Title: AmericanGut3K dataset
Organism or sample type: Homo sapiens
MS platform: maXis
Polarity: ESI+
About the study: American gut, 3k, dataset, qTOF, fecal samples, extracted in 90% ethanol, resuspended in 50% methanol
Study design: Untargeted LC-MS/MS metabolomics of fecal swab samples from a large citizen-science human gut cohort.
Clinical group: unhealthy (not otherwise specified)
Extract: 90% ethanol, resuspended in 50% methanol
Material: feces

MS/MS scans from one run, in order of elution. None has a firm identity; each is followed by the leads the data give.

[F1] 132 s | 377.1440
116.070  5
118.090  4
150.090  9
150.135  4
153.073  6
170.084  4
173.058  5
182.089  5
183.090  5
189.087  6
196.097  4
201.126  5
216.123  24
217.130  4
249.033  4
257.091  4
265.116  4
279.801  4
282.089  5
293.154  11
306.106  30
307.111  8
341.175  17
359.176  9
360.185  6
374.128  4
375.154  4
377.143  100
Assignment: Small ions: 116.070 C5H10NO2+.

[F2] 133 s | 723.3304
143.082  4
145.060  5 C5H9N2O3+
155.081  9 C7H11N2O2+
171.075  23
183.084  4
189.087  18
211.111  5 C15H15O+
224.104  4
241.077  3 C5H13N4O7+
268.131  14
286.140  40
287.142  4
343.163  6
383.158  3
411.193  3
420.186  3
422.151  4 C14H24N5O10+
438.200  12
440.179  4
456.205  15
462.197  3
553.149  3 C21H25N6O12+
553.260  51 C24H37N6O9+
554.269  17
555.257  3 C27H35N6O7+
610.281  3 C26H40N7O10+
708.299  3
723.332  100 C31H47N8O12+ (precursor)
Assignment: Tentative composition C31H47N8O12+.
Possible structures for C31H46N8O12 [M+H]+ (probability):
- 0.11 O=C(O)CNC(=O)C1CC(O)CN1C(=O)C1CCCN1C(=O)CNC(=O)C1CC(O)CN1C(=O)C1CCCN1C(=O)CNC(=O)C1CC(O)CN1 (in silico)
- 0.89 other

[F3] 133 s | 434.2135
116.070  27 C5H10NO2+
124.073  27
156.065  17 C7H10NO3+
173.091  34 C7H13N2O3+
177.043  12
177.103  12
180.104  22
189.089  13 C10H11N3O+•
207.117  16 C16H15+
216.123  100 C10H18NO4+
235.110  29 C15H13N3+•
237.131  15
247.104  13
251.102  47
272.159  20 C12H22N3O4+
273.161  14
281.114  24
299.121  21
301.133  26
315.149  45
350.168  90
351.173  19
362.169  59 C18H24N3O5+ (loss of H8O4)
380.181  70 C18H26N3O6+ (loss of 3 H2O)
381.187  13
398.194  47
416.204  96
434.211  71 C18H32N3O9+ (precursor)
Assignment: Likely formula C18H31N3O9 ([M+H]+, ion C18H32N3O9+).
Possible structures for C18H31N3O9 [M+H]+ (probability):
- 0.15 CC(C)C(NCC(=O)C(O)C(O)C(O)CO)C(=O)NCC(=O)N1CCCC1C(=O)O (in silico)
- 0.85 other

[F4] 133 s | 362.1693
86.061  15 C4H8NO+
86.097  18 C5H12N+
142.048  10 C4H9NNaO3+
143.185  6
155.080  17 C7H11N2O2+
171.076  36 C7H11N2O3+
172.084  7 C8H11N3Na+
183.112  8 C9H15N2O2+
184.078  10
189.086  100 C7H13N2O4+
189.122  8 C8H17N2O3+
190.092  28
200.108  6
201.129  8
205.101  6
224.105  6 C13H15NNaO+
229.126  6
240.138  21
268.128  54 C12H18N3O4+ (loss of C4H7NaO)
269.131  9
286.144  17
287.140  10
315.664  7
324.655  10
325.149  8
341.145  7
352.677  8
360.167  7
Assignment: Tentative composition C16H25N3NaO5+. Another ion of the same compound would help confirm this.

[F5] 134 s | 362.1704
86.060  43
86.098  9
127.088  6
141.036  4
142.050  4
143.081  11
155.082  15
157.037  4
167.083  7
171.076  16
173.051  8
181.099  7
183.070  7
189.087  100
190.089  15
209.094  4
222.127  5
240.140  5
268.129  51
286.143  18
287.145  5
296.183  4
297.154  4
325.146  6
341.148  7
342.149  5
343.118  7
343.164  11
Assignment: Small ions: 171.076 C7H11N2O3+, 143.081 C6H11N2O2+, 86.060 C4H8NO+.

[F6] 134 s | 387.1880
114.101  3
127.052  9
145.060  5 C5H9N2O3+
155.079  4
171.072  4
173.053  6
198.089  4
215.139  100 C10H19N2O3+
216.143  8
224.101  11 C10H14N3O3+
231.076  3
252.072  4
252.099  7
253.079  6 C6H13N4O7+
270.109  11
272.163  4
288.120  6
313.120  3
316.099  3
323.174  12
341.181  4 C15H25N4O5+ (loss of CH2O2)
351.167  8 C16H23N4O5+ (loss of 2 H2O)
355.167  3
367.162  6
369.175  14 C16H25N4O6+ (loss of H2O)
379.151  3
384.096  4
387.187  74 C16H27N4O7+ (precursor)
Assignment: Tentative composition C16H27N4O7+. This scan alone may not settle the call.

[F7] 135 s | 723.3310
127.087  5 C6H11N2O+
143.080  3
155.081  4 C7H11N2O2+
165.102  3 C9H13N2O+
171.078  18 C10H9N3+•
172.078  2
183.080  3 C13H11O+
189.088  14 C8H9N6+
211.111  3 C15H15O+
268.129  13
286.140  23
287.142  5
341.148  3 C19H21N2O4+
343.160  3
365.180  3
381.177  5
420.189  2
438.196  8
456.206  11
457.208  2
535.255  5 C29H35N4O6+
553.261  43
554.263  9
555.268  3
610.283  5
611.290  2
612.306  2
723.331  100 C31H47N8O12+ (precursor)
Assignment: Tentative composition C31H47N8O12+.
Possible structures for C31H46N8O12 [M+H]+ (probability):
- 0.11 O=C(O)CNC(=O)C1CC(O)CN1C(=O)C1CCCN1C(=O)CNC(=O)C1CC(O)CN1C(=O)C1CCCN1C(=O)CNC(=O)C1CC(O)CN1 (in silico)
- 0.89 other

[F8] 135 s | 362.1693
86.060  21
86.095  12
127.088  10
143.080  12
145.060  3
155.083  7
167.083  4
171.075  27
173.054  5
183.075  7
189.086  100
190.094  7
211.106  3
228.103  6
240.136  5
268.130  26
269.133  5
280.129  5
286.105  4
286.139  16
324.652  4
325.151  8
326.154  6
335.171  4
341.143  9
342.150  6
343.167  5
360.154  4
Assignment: Small ions: 171.075 C7H11N2O3+, 86.095 C5H12N+, 86.060 C4H8NO+.

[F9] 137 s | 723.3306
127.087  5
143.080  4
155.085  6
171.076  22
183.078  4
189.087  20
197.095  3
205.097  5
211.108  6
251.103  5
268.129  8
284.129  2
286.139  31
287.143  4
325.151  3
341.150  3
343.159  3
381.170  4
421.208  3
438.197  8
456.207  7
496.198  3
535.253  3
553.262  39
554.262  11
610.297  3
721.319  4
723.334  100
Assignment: Small ions: 171.076 C7H11N2O3+, 155.085 C12H11+, 127.087 C6H11N2O+. Ranked ion formulas (unconfirmed): C30H51N4O16+, score 0.14.

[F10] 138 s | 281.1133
88.038  2
120.080  100 C8H10N+
121.083  13
132.066  24 C5H10NO3+
133.069  3
149.058  3
166.086  48 C9H12NO2+
167.089  4
189.101  5
235.108  40 C12H15N2O3+ (loss of CH2O2)
236.114  7
263.105  3
279.134  9
281.113  57 C13H17N2O5+ (precursor)
Assignment: Likely Asp-Phe, NC(CC(=O)O)C(=O)NC(Cc1ccccc1)C(=O)O or a close isomer (C13H16N2O5, [M+H]+).
Possible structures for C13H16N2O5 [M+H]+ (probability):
- 0.30 beta-aspartyl-phenylalanine, NC(CC(=O)NC(Cc1ccccc1)C(=O)O)C(=O)O
- 0.15 Asp-Phe, NC(CC(=O)O)C(=O)NC(Cc1ccccc1)C(=O)O
- 0.55 other

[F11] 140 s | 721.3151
155.083  3
165.102  5 C9H13N2O+
183.078  5
189.088  34
211.109  6
238.123  3
266.115  17 C13H12N7+
267.114  3
268.126  11
278.113  4
286.139  100
287.143  9
333.155  19
334.151  5 C15H20N5O4+
379.163  15
380.163  4
408.187  12
409.188  4
417.200  4
418.169  3
436.182  31
437.184  3
456.209  13
533.233  9
534.234  4
553.261  30
554.265  9
721.315  73 C31H45N8O12+ (precursor)
Assignment: Likely formula C31H44N8O12 ([M+H]+, ion C31H45N8O12+).
Possible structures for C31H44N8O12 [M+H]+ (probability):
- 0.10 O=C(O)CNC(=O)C1CC(O)CN1C(=O)C1CCCN1C(=O)CNC(=O)C1CC(O)CN1C(=O)C1CCCN1C(=O)CNC(=O)C1CCC(=O)N1 (in silico)
- 0.90 other

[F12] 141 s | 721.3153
165.103  11 C9H13N2O+
171.076  4 C7H11N2O3+
181.060  5 C8H9N2O3+
183.075  3
189.087  23
190.088  4
211.108  3
266.112  15
267.113  3
268.132  8 C17H18NO2+
286.140  100
287.142  16
333.157  18 C17H17N8+
379.160  17
380.167  3
408.187  10
409.190  4
417.199  3
418.171  5
436.185  28 C24H26N3O5+
437.189  6
456.210  15
457.211  3
533.234  13
553.260  33 C24H37N6O9+
554.265  7
703.298  3
721.314  93 C31H45N8O12+ (precursor)
Assignment: Likely formula C31H44N8O12 ([M+H]+, ion C31H45N8O12+).
Possible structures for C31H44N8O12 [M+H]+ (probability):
- 0.10 O=C(O)CNC(=O)C1CC(O)CN1C(=O)C1CCCN1C(=O)CNC(=O)C1CC(O)CN1C(=O)C1CCCN1C(=O)CNC(=O)C1CCC(=O)N1 (in silico)
- 0.90 other

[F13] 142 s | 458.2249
88.040  2
127.086  12 C6H11N2O+
141.067  2
142.050  2 C6H8NO3+
153.065  3 C7H9N2O2+
155.083  17
159.075  9 C6H11N2O3+
164.100  2
169.133  4 C9H17N2O+
187.073  4
189.084  4
215.140  43 C13H17N3+•
216.142  4
226.079  2
244.089  4
254.150  2 C12H20N3O3+
272.159  31 C12H22N3O4+
273.162  4
323.652  2
341.150  4
344.193  2 C14H26N5O5+
367.206  3
369.207  2
412.197  3
417.190  2
455.245  2
456.191  5
458.224  100 C19H32N5O8+ (precursor)
Assignment: Tentative composition C19H32N5O8+. This scan alone may not settle the call.

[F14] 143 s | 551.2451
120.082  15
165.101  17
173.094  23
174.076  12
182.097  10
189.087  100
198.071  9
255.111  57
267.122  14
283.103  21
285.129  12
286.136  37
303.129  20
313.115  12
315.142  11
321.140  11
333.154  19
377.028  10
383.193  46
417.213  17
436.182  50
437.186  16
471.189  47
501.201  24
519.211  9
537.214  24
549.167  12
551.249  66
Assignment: Ranked ion formulas (unconfirmed): C30H33F2N4O4+, score 0.44; C27H34F3N4O5+, score 0.10.

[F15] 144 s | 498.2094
120.081  18 C8H10N+
132.065  30 C5H10NO3+
140.071  5
174.075  14 C7H12NO4+
187.106  6
255.111  29 C15H15N2O2+
256.121  11 C15H16N2O2+•
283.108  15
285.120  10 C13H19NO6+•
303.135  32 C19H17N3O+•
304.137  11
313.117  11
314.122  5
321.142  7
331.131  16 C20H17N3O2+•
332.134  5
336.159  7 C21H22NO3+
349.148  9 C15H25O9+
350.142  5 C14H24NO9+
414.167  100 C21H24N3O6+ (loss of CH8O4)
415.167  16
426.167  7
444.174  24 C22H26N3O7+ (loss of 3 H2O)
445.177  8
462.186  18 C22H28N3O8+ (loss of 2 H2O)
480.195  23 C22H30N3O9+ (loss of H2O)
481.197  5
498.211  12 C22H32N3O10+ (precursor)
Assignment: Tentative composition C22H32N3O10+.

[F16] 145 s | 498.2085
120.080  18 C8H10N+
132.066  43 C5H10NO3+
174.075  14 C7H12NO4+
177.104  5
189.084  6
255.112  39 C15H15N2O2+
256.117  12
279.136  5
283.109  31
285.123  12 C16H17N2O3+
303.134  38 C16H19N2O4+
304.131  9 C20H18NO2+
313.120  17
314.122  6
321.141  9
331.129  14 C17H19N2O5+
336.155  12 C16H22N3O5+
349.141  11 C20H19N3O3+•
402.160  6
414.167  100
415.170  30
444.178  28
445.173  9
462.188  22 C22H28N3O8+ (loss of 2 H2O)
463.190  5
480.197  27 C22H30N3O9+ (loss of H2O)
481.201  5
498.207  17 C22H32N3O10+ (precursor)
Assignment: Tentative composition C22H32N3O10+.

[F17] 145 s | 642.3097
115.087  6 C5H11N2O+
127.052  3
127.087  7 C6H11N2O+
155.082  7 C7H11N2O2+
169.133  15 C9H17N2O+
170.137  3
173.052  3
197.128  4 C10H17N2O2+
217.117  20 C9H17N2O4+
224.103  4 C10H14N3O3+
252.097  4 C11H14N3O4+
254.152  4 C17H20NO+
256.130  8
270.108  11
274.141  14 C12H16N7O+
323.169  3 C14H27O8+
324.164  3
341.184  12
369.180  8 C21H25N2O4+
398.204  9
399.205  3
405.179  2 C24H25N2O4+
408.187  3
426.195  9
427.196  3
470.263  11
573.230  4
642.311  100 C27H44N7O11+ (precursor)
Assignment: Likely formula C27H43N7O11 ([M+H]+, ion C27H44N7O11+).

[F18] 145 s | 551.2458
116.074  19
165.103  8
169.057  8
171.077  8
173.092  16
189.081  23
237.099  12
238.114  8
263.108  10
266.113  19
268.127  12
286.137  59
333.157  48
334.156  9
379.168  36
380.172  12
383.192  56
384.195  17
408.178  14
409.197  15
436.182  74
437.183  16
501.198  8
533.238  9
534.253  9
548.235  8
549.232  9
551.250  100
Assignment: Small ions: 173.092 C7H13N2O3+. Ranked ion formulas (unconfirmed): C27H34F3N4O5+, score 0.10.

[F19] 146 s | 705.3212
127.089  5
155.085  7 C12H11+
169.065  5 C12H9O+
183.080  6 C13H11O+
189.087  50 C7H13N2O4+
252.136  7
266.114  42 C13H12N7+
267.115  8
268.122  5
270.144  7
286.096  6 C18H12N3O+
286.140  100
287.144  26
335.175  11 C21H23N2O2+
363.171  23
392.193  17 C18H26N5O5+
393.194  7
420.189  28
421.185  9
440.217  12 C24H30N3O5+
517.244  8
537.268  38
538.229  4
538.274  4
630.278  5 C30H40N5O10+ (loss of CH5N3O)
687.310  6 C31H43N8O10+ (loss of H2O)
688.327  5
705.323  92 C31H45N8O11+ (precursor)
Assignment: Tentative composition C31H45N8O11+.
